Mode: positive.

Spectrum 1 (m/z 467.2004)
190.032 : 100 C10H8NOS+, 260.164 : 83 C16H22NO2+, 208.043 : 70 C10H10NO2S+, 449.189 : 54 C26H29N2O3S+ (H2O lost), 178.032 : 39 C9H8NOS+, 467.199 : 27 C26H31N2O4S+ (precursor), 120.044 : 11 C7H6NO+, 197.132 : 11 C15H17+, 270.149 : 10 C17H20NO2+, 423.173 : 10 C24H27N2O3S+ (C2H4O lost), 242.154 : 7 C16H20NO+, 377.186 : 7 C23H25N2O3+ (C3H6OS lost), 449.063 : 4, 180.047 : 3, 244.134 : 3, 143.085 : 3, 155.085 : 3, 389.185 : 3, 157.102 : 3, 242.117 : 2, 117.070 : 2, 169.101 : 2
Assignment: Likely formula C26H30N2O4S ([M+H]+, ion C26H31N2O4S+). Observed at 5.2 min.

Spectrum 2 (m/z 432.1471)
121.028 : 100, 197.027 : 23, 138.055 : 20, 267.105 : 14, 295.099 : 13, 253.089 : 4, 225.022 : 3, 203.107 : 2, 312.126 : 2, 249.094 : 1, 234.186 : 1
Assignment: Tentative formulas, best first: C22H26NO6S+ (100% of fragment height). If C22H26NO6S+: fragments: 295.099 C15H19O4S+, 267.105 C14H19O3S+, 197.027 C9H9O3S+, 138.055 C7H8NO2+, 121.028 C7H5O2+. Observed at 5.2 min.

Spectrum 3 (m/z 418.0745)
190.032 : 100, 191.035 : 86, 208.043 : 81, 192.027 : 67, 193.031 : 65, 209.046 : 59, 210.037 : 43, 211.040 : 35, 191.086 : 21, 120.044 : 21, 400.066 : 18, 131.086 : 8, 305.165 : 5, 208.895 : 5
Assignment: Low-mass fragments fit 131.086 C10H11+. Tentative formulas, best first: C20H17FNO6S+ (95% of fragment height). Observed at 5.2 min.

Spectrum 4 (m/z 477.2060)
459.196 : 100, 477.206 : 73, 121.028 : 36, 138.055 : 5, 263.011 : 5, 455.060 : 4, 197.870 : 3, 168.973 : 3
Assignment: Mass differences fit H2O to 459.196. Low-mass fragments fit 138.055 C7H8NO2+. Tentative formulas, best first: C24H33N2O6S+ (79% of fragment height); C20H33N2O11+ (77% of fragment height). Observed at 5.2 min.

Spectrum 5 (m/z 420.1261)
420.126 : 100 C24H22NO4S+ (precursor), 194.027 : 67 C9H8NO2S+, 402.115 : 60 C24H20NO3S+ (H2O lost), 249.090 : 36 C17H13O2+, 206.027 : 36 C10H8NO2S+, 137.006 : 35 C7H5OS+, 120.044 : 30 C7H6NO+, 221.096 : 25 C16H13O+, 167.086 : 23 C13H11+, 181.102 : 22 C14H13+, 223.076 : 22 C15H11O2+, 255.084 : 20 C16H15OS+, 246.022 : 20 C12H8NO3S+, 207.081 : 19 C15H11O+, 237.073 : 15 C16H13S+, 155.086 : 9 C12H11+, 195.116 : 9 C15H15+, 267.100 : 8 C17H15O3+, 195.080 : 8 C14H11O+, 183.081 : 8 C13H11O+, 169.101 : 7 C13H13+, 193.102 : 7 C15H13+
Assignment: Ion formula probably C24H22NO4S+. Observed at 5.3 min.

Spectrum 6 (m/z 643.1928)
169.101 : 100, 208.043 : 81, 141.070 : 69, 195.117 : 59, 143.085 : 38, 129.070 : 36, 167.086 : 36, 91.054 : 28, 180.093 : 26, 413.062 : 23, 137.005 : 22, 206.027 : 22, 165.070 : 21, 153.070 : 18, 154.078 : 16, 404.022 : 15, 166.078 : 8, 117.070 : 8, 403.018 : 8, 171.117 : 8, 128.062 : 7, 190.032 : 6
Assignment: Low-mass fragments fit 171.117 C13H15+, 169.101 C13H13+, 143.085 C11H11+, 141.070 C11H9+, 129.070 C10H9+, 117.070 C9H9+, 91.054 C7H7+. Often a marker: 91.054 (benzyl or tropylium); isomers are possible. Observed at 5.3 min.

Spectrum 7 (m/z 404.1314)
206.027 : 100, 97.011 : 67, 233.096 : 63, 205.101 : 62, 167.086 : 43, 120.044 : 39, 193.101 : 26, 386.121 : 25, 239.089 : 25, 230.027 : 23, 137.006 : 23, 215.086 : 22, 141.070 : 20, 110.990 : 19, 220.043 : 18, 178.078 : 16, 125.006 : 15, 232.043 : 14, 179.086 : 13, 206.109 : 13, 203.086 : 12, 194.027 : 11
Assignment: Mass differences fit H2O to 386.121. Tentative formulas, best first: C24H22NO3S+ (100% of fragment height). If C24H22NO3S+: fragments: 386.121 C24H20NO2S+, 239.089 C16H15S+, 233.096 C17H13O+, 232.043 C12H10NO2S+, 230.027 C12H8NO2S+, 220.043 C11H10NO2S+, 215.086 C17H11+, 206.027 C10H8NO2S+, 205.101 C16H13+, 203.086 C16H11+, 194.027 C9H8NO2S+, 193.101 C15H13+, 179.086 C14H11+, 167.086 C13H11+, 141.070 C11H9+, 137.006 C7H5OS+, 125.006 C6H5OS+, 120.044 C7H6NO+, 110.990 C5H3OS+, 97.011 C5H5S+. Observed at 5.3 min.

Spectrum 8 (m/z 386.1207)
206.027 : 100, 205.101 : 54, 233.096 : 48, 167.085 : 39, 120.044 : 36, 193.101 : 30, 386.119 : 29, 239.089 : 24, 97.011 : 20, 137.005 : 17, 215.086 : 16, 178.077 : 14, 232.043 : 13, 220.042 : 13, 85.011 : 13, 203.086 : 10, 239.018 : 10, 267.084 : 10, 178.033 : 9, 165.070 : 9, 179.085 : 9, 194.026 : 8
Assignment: Tentative formulas, best first: C24H20NO2S+ (93% of fragment height); C16H24N3O4S2+ (96% of fragment height). Observed at 5.3 min.

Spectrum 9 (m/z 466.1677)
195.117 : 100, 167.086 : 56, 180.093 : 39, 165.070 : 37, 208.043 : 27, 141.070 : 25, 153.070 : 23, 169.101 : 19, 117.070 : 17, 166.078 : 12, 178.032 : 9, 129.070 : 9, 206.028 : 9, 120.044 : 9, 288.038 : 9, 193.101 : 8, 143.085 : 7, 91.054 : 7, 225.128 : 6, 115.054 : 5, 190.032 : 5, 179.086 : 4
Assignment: Tentative formulas, best first: C26H28NO5S+ (97% of fragment height). The first would be C26H27NO5S as [M+H]+. If C26H28NO5S+: fragment formulas: 225.128 C16H17O+, 208.043 C10H10NO2S+, 206.028 C10H8NO2S+, 195.117 C15H15+, 193.101 C15H13+, 190.032 C10H8NOS+, 178.032 C9H8NOS+, 169.101 C13H13+, 167.086 C13H11+, 165.070 C13H9+, 153.070 C12H9+, 143.085 C11H11+, 141.070 C11H9+, 129.070 C10H9+, 120.044 C7H6NO+, 117.070 C9H9+, 115.054 C9H7+, 91.054 C7H7+. Observed at 5.3 min.

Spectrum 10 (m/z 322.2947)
151.096 : 100 C6H15O4+, 89.060 : 76, 133.086 : 16, 85.101 : 7 C6H13+, 222.889 : 5, 155.113 : 5, 151.842 : 5
Assignment: Tentatively 2-[2-(2-undecoxyethoxy)ethoxy]ethanol, CCCCCCCCCCCOCCOCCOCCO or a related isomer (C17H36O4, [M+NH4]+). Class: Organooxygen compounds. Observed at 5.4 min.
Ranked candidates for C17H36O4 [M+NH4]+: 0.68 2-[2-(2-undecoxyethoxy)ethoxy]ethanol, CCCCCCCCCCCOCCOCCOCCO | 0.07 2-[2-[2-(9-methyldecoxy)ethoxy]ethoxy]ethanol, CC(C)CCCCCCCCOCCOCCOCCO | 0.25 other

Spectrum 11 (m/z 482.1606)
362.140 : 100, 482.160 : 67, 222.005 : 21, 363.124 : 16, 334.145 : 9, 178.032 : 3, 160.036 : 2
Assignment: Tentative formulas, best first: C24H29NNaO6S+ (100% of fragment height). Observed at 5.4 min.

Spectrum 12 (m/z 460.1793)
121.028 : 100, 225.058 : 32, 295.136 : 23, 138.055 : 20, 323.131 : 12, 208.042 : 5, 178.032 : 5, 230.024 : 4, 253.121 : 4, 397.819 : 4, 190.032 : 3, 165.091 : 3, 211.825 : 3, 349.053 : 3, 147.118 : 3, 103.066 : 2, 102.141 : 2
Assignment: Low-mass fragments fit 138.055 C7H8NO2+. Tentative formulas, best first: C24H30NO6S+ (76% of fragment height). Observed at 5.4 min.

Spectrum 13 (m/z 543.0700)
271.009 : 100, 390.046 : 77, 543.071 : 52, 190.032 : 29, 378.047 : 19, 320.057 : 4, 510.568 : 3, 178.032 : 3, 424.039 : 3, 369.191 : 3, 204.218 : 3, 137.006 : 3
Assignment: Tentative formulas, best first: C18H20N2NaO16+ (83% of fragment height). Observed at 5.4 min.

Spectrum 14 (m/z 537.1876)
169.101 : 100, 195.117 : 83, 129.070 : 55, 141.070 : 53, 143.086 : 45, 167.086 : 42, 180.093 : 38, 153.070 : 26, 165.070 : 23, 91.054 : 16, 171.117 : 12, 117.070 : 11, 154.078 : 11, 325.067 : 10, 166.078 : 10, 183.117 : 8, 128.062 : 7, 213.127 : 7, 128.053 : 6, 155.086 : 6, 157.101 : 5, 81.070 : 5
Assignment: Low-mass fragments fit 171.117 C13H15+, 169.101 C13H13+, 157.101 C12H13+, 155.086 C12H11+, 143.086 C11H11+, 141.070 C11H9+, 129.070 C10H9+, 117.070 C9H9+, 91.054 C7H7+. Often a marker: 91.054 (benzyl or tropylium); isomers are possible. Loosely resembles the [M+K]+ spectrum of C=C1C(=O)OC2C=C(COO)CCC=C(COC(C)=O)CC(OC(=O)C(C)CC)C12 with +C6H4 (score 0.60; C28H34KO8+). Observed at 5.4 min.

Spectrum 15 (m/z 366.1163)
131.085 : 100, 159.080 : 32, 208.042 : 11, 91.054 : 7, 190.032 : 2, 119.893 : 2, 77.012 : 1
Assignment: Tentative formulas, best first: C15H21NNaO8+ (90% of fragment height); C21H20NO3S+ (90% of fragment height). The first would be C15H21NO8 as [M+Na]+. If C15H21NNaO8+: fragments: 208.042 C4H11NNaO7+, 159.080 C11H11O+, 131.085 C10H11+, 91.054 C7H7+. Observed at 5.5 min.

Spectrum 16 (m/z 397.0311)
218.027 : 100 C11H8NO2S+, 369.036 : 81 C18H13N2O3S2+ (CO lost), 222.004 : 41 C10H8NOS2+, 190.032 : 26 C10H8NOS+, 152.017 : 17 C7H6NOS+, 397.030 : 12 C19H13N2O4S2+ (precursor), 246.022 : 10 C12H8NO3S+, 249.998 : 7 C11H8NO2S2+, 120.044 : 3, 178.032 : 1
Assignment: Ion formula probably C19H13N2O4S2+. Observed at 5.5 min.
Ranked candidates for C19H12N2O4S2 [M+H]+: 0.46 CN1C(=O)C(=C2SC(=S)N(c3ccc(C(=O)O)cc3)C2=O)c2ccccc21 | 0.05 CN1C(=O)C(=C2SC(=S)N(c3cccc(C(=O)O)c3)C2=O)c2ccccc21 | 0.49 other

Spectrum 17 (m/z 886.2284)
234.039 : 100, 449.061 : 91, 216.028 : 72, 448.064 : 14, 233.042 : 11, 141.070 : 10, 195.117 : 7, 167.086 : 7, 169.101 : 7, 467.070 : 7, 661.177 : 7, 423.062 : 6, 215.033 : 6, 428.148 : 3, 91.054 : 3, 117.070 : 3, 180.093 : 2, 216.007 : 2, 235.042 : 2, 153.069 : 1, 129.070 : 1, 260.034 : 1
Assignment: Low-mass fragments fit 169.101 C13H13+, 141.070 C11H9+. Observed at 5.5 min.

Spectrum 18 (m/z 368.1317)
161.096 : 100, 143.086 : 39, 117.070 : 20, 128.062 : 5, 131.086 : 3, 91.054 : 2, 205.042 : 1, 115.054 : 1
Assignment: Tentative formulas, best first: C21H22NO3S+ (96% of fragment height); C15H23NNaO8+ (96% of fragment height). The first would be C21H21NO3S as [M+H]+. If C21H22NO3S+: main product ions: 161.096 C11H13O+, 143.086 C11H11+, 117.070 C9H9+. Observed at 5.5 min.

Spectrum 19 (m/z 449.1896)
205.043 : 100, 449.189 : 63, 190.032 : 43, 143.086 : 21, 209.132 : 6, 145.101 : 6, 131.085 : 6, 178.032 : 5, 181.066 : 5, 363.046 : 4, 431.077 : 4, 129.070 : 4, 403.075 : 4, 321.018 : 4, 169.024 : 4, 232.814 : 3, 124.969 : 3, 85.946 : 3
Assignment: Low-mass fragments fit 145.101 C11H13+, 143.086 C11H11+, 131.085 C10H11+. Tentative formulas, best first: C26H29N2O3S+ (69% of fragment height). Observed at 5.6 min.

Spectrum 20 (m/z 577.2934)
352.248 : 100 C20H34NO4+, 295.226 : 88 C18H31O3+, 208.043 : 59 C10H10NO2S+, 277.215 : 56, 370.259 : 35 C20H36NO5+, 76.039 : 27 C2H6NO2+, 334.236 : 21 C20H32NO3+, 161.132 : 11 C12H17+, 254.175 : 10 C14H24NO3+, 559.284 : 10 C30H43N2O6S+ (H2O lost), 95.086 : 9 C7H11+, 577.289 : 9 C30H45N2O7S+ (precursor), 99.081 : 8 C6H11O+, 259.205 : 8 C18H27O+, 306.242 : 8 C19H32NO2+, 141.127 : 8 C9H17O+, 179.143 : 7 C12H19O+, 93.070 : 7 C7H9+, 241.194 : 7, 135.117 : 6 C10H15+, 281.817 : 6, 109.101 : 5 C8H13+
Assignment: Ion formula probably C30H45N2O7S+. Observed at 5.6 min.

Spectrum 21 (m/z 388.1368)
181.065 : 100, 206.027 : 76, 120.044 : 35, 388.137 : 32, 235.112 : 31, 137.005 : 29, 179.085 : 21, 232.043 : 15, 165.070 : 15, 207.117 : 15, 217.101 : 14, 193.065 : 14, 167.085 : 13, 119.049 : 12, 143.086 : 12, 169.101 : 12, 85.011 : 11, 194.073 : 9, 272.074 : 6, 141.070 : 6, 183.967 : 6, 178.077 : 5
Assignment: Tentative formulas, best first: C24H22NO2S+ (97% of fragment height); C18H23NNaO7+ (87% of fragment height). If C24H22NO2S+: main product ions: 272.074 C15H14NO2S+, 235.112 C17H15O+, 232.043 C12H10NO2S+, 217.101 C17H13+, 207.117 C16H15+, 206.027 C10H8NO2S+, 193.065 C14H9O+, 181.065 C13H9O+, 179.085 C14H11+, 169.101 C13H13+, 167.085 C13H11+, 165.070 C13H9+, 143.086 C11H11+, 141.070 C11H9+, 137.005 C7H5OS+, 120.044 C7H6NO+, 119.049 C8H7O+, 85.011 C4H5S+. Observed at 5.7 min.

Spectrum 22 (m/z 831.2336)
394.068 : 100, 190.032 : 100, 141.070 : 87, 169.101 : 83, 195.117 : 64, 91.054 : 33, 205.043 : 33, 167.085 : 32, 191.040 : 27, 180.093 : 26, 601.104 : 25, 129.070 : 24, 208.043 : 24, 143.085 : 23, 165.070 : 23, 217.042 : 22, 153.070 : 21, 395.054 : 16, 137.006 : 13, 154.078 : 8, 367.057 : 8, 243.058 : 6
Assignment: Low-mass fragments fit 169.101 C13H13+, 143.085 C11H11+, 141.070 C11H9+, 129.070 C10H9+, 91.054 C7H7+. Often a marker: 91.054 (benzyl or tropylium); isomers are possible. Observed at 5.7 min.

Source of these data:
Source: Pseudomonas
Acquired on: Q Exactive
Fraction: 2
Project: Fractions Pseudomonas
Keywords: Bioactivity guided fractionation
MassIVE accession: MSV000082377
